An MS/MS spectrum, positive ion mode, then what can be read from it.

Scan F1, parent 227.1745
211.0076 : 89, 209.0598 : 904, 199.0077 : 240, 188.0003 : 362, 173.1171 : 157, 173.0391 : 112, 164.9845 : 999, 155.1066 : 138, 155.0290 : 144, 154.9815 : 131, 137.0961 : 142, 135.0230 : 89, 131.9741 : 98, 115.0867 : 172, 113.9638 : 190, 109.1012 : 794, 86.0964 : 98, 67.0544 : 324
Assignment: The ion is C12H23N2O2+. A better scan would help confirm this. Much of the strong signal is not assigned to this ion. RT = 4.0 min

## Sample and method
Species: Nasua nasua
Instrument: Q Exactive
Material: feces
Extract: 50% methanol
Method: LC-MS/MS, Q Exactive, DDA
Dataset: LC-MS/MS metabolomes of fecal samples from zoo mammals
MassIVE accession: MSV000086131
